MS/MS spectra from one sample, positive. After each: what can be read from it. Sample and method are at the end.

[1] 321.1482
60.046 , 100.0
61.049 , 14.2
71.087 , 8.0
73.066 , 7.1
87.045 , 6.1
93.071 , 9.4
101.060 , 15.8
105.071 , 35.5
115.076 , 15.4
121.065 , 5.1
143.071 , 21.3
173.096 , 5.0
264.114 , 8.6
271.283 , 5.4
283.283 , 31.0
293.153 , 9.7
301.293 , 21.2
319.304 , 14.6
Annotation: Fragments with one fitting formula: 143.071 C7H11O3+, 115.076 C6H11O2+, 105.071 C8H9+, 101.060 C5H9O2+, 93.071 C7H9+, 87.045 C4H7O2+. Observed at 9.6 min.

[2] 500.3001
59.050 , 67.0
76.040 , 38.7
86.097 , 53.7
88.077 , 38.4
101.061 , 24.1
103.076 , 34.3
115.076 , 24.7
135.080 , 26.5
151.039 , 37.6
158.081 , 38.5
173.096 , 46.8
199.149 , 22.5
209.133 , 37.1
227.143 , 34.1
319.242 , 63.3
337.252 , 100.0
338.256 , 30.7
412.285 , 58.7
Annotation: Fragments with one fitting formula: 115.076 C6H11O2+, 103.076 C5H11O2+, 101.061 C5H9O2+, 88.077 C4H10NO+, 86.097 C5H12N+. Observed at 9.6 min.

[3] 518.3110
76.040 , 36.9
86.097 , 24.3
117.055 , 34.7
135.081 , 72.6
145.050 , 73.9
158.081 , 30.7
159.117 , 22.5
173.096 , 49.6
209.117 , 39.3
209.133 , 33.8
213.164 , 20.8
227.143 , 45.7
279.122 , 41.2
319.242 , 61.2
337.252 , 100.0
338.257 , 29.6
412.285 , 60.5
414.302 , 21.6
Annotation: Formula candidates: C29H44NO7+ 0.83. Assuming C29H44NO7+: peaks explained: 412.285 C26H38NO3+, 337.252 C24H33O+, 319.242 C24H31+, 173.096 C12H13O+, 145.050 C6H9O4+, 135.081 C9H11O+. Observed at 9.6 min.

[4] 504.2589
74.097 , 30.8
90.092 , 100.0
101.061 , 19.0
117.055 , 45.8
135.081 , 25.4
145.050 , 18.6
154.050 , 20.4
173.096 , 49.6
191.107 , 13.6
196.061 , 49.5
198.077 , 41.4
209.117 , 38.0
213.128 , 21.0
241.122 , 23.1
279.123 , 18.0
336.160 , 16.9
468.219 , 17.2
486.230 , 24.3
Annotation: Main product ions: 196.061 C9H10NO4+, 173.096 C12H13O+, 90.092 C4H12NO+. C27H38NO8+; most likely C27H37NO8 as [M+H]+. No structure assigned. Estimated probability 0.74. Observed at 9.6 min.

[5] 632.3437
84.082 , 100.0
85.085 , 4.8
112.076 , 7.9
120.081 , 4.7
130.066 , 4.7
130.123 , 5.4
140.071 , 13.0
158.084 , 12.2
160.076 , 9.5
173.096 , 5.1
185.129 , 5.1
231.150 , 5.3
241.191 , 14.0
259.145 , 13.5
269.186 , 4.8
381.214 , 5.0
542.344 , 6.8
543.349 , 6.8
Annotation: Fragment formulas: 241.191 C13H25N2O2+, 84.082 C5H10N+. [M+H]+ of C35H45N5O6; a weak lead is COn1cc(CC2NC(=O)C(CCCCCCO)NC(=O)C3CCCCN3C(=O)C(Cc3ccccc3)NC2=O)c2ccccc21 or something close to it. Likely class: Carboxylic acids and derivatives. Estimated probability 0.50. Observed at 9.6 min.
Possible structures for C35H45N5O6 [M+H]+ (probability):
COn1cc(CC2NC(=O)C(CCCCCCO)NC(=O)C3CCCCN3C(=O)C(Cc3ccccc3)NC2=O)c2ccccc21: 0.26
none of these: 0.74

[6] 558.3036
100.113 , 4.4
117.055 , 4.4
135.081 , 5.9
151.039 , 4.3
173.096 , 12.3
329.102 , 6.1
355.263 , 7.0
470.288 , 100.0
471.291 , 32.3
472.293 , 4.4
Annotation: Best ion formula, uncertain: C29H45NNaO8+. This ion alone may not settle the call. Estimated probability 0.90. Observed at 9.7 min.

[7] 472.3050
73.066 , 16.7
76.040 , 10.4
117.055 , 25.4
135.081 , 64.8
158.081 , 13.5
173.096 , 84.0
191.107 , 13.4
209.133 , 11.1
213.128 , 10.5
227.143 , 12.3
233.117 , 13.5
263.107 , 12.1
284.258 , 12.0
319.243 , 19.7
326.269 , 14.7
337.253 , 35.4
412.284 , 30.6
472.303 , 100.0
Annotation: Likely Glycoursodeoxycholic acid, CC(CCC(=O)NCC(=O)O)C1CCC2C3C(O)CC4CC(O)CCC4(C)C3CCC12C or a close isomer (C26H43NO5, [M+Na]+). This scan alone may not settle the call. Estimated probability 0.72. Observed at 9.7 min.
Possible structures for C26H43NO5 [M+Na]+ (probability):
glycodeoxycholic acid, CC(CCC(=O)NCC(=O)O)C1CCC2C3CCC4CC(O)CCC4(C)C3CC(O)C12C: 0.11
Glycohyodeoxycholic acid, CC(CCC(=O)NCC(=O)O)C1CCC2C3CC(O)C4CC(O)CCC4(C)C3CCC12C: 0.07
CC(CCC(=O)O)C1CCC2C3C(O)CC4CC(OC(=O)CN)CCC4(C)C3CCC12C: 0.07
Glycoursodeoxycholic acid, CC(CCC(=O)NCC(=O)O)C1CCC2C3C(O)CC4CC(O)CCC4(C)C3CCC12C: 0.03
none of these: 0.72

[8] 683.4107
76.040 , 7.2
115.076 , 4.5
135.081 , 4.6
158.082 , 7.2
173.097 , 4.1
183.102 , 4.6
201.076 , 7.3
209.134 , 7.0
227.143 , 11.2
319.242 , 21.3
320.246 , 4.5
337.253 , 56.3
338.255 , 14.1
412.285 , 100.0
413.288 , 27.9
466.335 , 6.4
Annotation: Formula candidates: C35H59N2O11+ 0.17. Fragments with one fitting formula: 158.082 C7H12NO3+, 76.040 C2H6NO2+. Observed at 9.7 min.

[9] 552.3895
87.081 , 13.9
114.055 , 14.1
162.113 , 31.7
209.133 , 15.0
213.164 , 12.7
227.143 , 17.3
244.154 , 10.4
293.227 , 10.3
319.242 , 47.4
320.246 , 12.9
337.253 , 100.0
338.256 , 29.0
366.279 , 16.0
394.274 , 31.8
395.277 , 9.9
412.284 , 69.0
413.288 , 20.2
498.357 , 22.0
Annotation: Peaks explained: 498.357 C31H48NO4+, 227.143 C16H19O+, 209.133 C16H17+, 162.113 C7H16NO3+. C31H54NO7+; most likely C31H53NO7 as [M+H]+. No structure assigned. Likely class: Steroids and steroid derivatives. Estimated probability 0.97. Observed at 9.7 min.

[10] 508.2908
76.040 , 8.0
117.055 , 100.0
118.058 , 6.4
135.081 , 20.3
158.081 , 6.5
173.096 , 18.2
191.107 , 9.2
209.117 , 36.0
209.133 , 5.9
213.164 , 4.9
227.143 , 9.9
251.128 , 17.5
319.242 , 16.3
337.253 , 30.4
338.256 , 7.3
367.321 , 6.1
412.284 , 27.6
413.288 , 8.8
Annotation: Peaks explained: 412.284 C26H38NO3+, 337.253 C24H33O+, 209.117 C12H17O3+, 173.096 C12H13O+, 135.081 C9H11O+, 117.055 C5H9O3+. Best ion formula, uncertain: C27H42NO8+. Likely class: Benzene and substituted derivatives. Estimated probability 0.84. Observed at 9.7 min.

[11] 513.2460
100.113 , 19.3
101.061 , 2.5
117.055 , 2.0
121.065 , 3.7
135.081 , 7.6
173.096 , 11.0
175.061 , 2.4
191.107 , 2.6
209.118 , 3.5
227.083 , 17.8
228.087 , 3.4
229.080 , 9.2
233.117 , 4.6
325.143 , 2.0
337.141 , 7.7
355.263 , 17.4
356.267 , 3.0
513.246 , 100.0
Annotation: C27H38NaO8+; most likely C27H38O8 as [M+Na]+. No structure assigned. Likely class: Benzene and substituted derivatives. This ion alone may not settle the call. Estimated probability 0.90. Observed at 9.7 min.

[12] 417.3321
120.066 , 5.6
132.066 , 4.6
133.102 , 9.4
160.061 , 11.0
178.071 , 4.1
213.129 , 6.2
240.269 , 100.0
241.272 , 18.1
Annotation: Formula candidates: C22H45N2O5+ 0.48. Fragments with one fitting formula: 133.102 C10H13+, 120.066 C4H10NO3+. Observed at 9.7 min.

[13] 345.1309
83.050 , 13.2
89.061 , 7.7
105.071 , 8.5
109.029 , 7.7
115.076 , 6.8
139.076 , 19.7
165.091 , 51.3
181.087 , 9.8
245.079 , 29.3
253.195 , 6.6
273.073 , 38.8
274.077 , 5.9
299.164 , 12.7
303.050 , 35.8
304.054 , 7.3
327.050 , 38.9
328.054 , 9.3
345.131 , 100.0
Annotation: C17H22NaO6+; most likely C17H22O6 as [M+Na]+. No structure assigned. Estimated probability 0.77. Observed at 9.7 min.

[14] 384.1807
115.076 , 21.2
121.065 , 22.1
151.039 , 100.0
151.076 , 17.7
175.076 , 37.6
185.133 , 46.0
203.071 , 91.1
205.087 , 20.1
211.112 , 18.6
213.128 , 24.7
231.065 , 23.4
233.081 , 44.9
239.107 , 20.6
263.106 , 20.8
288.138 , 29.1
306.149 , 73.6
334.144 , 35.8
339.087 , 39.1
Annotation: Assigned ions: 203.071 C12H11O3+, 151.039 C8H7O3+. C22H26NO5+; most likely C22H25NO5 as [M+H]+. No structure assigned. Estimated probability 0.78. Observed at 9.7 min.

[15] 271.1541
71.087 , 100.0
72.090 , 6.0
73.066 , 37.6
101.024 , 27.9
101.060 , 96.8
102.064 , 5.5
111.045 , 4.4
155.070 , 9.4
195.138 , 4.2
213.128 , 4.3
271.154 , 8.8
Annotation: Fragments: 155.070 C8H11O3+, 111.045 C6H7O2+, 101.060 C5H9O2+, 101.024 C4H5O3+, 73.066 C4H9O+, 71.087 C5H11+. Best ion formula, uncertain: C14H23O5+. Estimated probability 0.88. Observed at 9.7 min.

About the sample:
Species: Fusarium fujikuroi
Mass spectrometer: Q Exactive
This injection: medium: low-nitrogen ICI medium (6 mM NH4NO3); material: culture extract; treatment: conditioned medium of R. solanacearum GMI1000 (ralsolamycin producer)
Project: Fusarium
